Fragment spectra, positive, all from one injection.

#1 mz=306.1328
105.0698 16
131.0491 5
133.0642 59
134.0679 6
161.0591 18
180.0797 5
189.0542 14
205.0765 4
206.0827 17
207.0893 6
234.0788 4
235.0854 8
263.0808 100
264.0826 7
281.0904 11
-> Candidate ion formulas, none certain: C16H20NO5+ 0.90. The first would be C16H19NO5 as [M+H]+. Retention 4.6 min.

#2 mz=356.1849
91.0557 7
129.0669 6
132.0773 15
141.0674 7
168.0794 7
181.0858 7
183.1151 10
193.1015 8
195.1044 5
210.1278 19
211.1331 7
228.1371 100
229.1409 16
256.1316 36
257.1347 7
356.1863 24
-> Tentative composition C21H26NO4+. Estimated probability 0.88. Retention 4.8 min.

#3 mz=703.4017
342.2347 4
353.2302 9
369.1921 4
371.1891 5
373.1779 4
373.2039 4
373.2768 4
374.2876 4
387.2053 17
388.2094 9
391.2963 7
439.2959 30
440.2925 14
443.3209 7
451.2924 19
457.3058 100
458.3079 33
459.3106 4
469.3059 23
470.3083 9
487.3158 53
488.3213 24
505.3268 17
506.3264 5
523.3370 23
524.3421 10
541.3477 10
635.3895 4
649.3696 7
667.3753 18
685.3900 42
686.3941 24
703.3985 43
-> Candidate ion formulas, none certain: C34H59N2O13+ 0.14. Losses from the precursor: H2O to 685.3900, 2 H2O to 667.3753, C6H10O5 to 541.3477, C6H12O6 to 523.3370. Retention 5.2 min.

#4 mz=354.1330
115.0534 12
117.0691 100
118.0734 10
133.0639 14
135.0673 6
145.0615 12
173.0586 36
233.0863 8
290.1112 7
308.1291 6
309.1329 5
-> Tentative composition C20H20NO5+. Estimated probability 0.55. Retention 5.1 min.

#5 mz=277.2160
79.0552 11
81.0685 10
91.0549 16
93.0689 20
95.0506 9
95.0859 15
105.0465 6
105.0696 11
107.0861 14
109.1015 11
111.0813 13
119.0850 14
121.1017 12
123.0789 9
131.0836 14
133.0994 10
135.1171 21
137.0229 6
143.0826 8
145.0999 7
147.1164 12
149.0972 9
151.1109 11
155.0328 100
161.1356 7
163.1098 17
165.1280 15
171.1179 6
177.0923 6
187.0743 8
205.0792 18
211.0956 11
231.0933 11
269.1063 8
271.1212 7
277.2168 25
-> The ion is C18H29O2+. Estimated probability 0.98. Retention 5.2 min.

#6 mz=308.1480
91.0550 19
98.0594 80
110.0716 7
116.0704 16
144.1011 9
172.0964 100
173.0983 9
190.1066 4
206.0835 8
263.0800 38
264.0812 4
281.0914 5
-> Tentative composition C16H22NO5+. Estimated probability 0.73. Retention 4.7 min.

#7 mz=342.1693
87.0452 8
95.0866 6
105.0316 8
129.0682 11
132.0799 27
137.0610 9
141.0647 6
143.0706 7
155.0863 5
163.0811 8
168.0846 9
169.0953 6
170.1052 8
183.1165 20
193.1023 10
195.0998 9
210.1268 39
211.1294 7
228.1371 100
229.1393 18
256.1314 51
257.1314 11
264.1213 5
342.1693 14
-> Tentative composition C20H24NO4+. Estimated probability 0.70. Retention 4.6 min.

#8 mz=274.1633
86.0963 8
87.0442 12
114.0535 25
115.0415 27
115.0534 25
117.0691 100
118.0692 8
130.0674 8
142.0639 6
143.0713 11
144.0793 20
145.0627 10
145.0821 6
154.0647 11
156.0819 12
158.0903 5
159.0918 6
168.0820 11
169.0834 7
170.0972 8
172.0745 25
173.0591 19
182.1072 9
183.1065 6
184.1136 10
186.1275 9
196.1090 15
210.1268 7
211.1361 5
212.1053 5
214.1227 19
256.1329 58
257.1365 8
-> Candidate ion formulas, none certain: C13H24NO5+ 0.27. Fragments with one fitting formula: 170.0972 C12H12N+, 87.0442 C4H7O2+, 86.0963 C5H12N+. Retention 4.7 min.

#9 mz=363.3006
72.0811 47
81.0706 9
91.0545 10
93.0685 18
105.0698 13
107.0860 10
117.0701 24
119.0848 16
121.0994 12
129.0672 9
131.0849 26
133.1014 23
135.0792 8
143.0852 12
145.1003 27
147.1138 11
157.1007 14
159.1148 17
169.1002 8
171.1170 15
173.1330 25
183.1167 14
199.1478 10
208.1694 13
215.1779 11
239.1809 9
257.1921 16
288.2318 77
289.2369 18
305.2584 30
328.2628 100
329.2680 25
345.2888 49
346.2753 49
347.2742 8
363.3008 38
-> Tentatively the lipid FA 18:4;O amide of putrescine (C22H38N2O2, [M+H]+). Estimated probability 0.74. Retention 5.1 min.

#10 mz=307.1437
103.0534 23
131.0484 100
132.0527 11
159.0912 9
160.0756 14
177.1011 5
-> Tentatively N-[2-(5-hydroxy-1H-indol-3-yl)ethyl]-3-phenylprop-2-enamide, O=C(C=Cc1ccccc1)NCCc1c[nH]c2ccc(O)cc12 (C19H18N2O2, [M+H]+). Likely class: Indoles and derivatives. Estimated probability 0.61. Retention 5.1 min.
Possible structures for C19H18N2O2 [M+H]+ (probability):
0.61 N-[2-(5-hydroxy-1H-indol-3-yl)ethyl]-3-phenylprop-2-enamide, O=C(C=Cc1ccccc1)NCCc1c[nH]c2ccc(O)cc12
0.39 other

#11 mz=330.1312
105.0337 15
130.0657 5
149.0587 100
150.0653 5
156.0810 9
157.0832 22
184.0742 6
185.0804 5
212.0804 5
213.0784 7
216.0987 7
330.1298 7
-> Candidate ion formulas, none certain: C16H21NNaO5+ 0.13. Fragments with one fitting formula: 156.0810 C11H10N+, 130.0657 C9H8N+. Retention 4.9 min.

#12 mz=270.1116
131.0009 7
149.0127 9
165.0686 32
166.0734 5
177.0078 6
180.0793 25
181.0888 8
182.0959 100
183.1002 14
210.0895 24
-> Tentative composition C16H16NO3+. Another ion of the same compound would help confirm this. Estimated probability 0.84. Retention 4.9 min.

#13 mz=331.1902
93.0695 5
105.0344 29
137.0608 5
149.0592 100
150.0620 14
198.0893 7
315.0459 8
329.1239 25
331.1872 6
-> Tentative composition C18H28NaO4+. Estimated probability 0.70. Retention 5.1 min.
Possible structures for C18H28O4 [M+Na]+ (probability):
0.34 2-(2-heptoxyethoxy)ethyl benzoate, CCCCCCCOCCOCCOC(=O)c1ccccc1
0.66 other

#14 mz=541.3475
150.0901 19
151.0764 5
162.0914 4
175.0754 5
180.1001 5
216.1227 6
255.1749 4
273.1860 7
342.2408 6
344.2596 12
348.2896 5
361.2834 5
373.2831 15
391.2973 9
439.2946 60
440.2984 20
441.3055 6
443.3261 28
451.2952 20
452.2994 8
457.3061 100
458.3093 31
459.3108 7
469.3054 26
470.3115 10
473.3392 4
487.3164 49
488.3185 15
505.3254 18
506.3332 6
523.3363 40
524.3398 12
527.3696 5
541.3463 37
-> Likely formula C28H48N2O8 ([M+H]+, ion C28H49N2O8+). Estimated probability 0.74. Retention 5.3 min.

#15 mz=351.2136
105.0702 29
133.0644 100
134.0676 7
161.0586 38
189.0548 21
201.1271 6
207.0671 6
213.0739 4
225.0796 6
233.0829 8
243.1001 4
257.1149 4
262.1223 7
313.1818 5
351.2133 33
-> Tentative composition C20H31O5+. Estimated probability 0.52. Retention 5.0 min.

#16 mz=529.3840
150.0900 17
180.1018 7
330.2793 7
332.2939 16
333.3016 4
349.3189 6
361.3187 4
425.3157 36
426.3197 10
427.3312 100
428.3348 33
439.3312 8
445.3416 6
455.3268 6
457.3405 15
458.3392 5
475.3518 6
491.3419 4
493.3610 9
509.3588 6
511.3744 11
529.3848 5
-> Tentative composition C28H53N2O7+. Estimated probability 0.69. Retention 5.5 min.

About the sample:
Source given for the study: food metagenome
Acquired on: maXis
Sample: material: berliner weisse beer; method: C18 RP-UHPLC, positive mode, Bruker maXis Impact; extract: ethanol extraction; beverage category: wheat beer
Title: GFOP beverage
Accession: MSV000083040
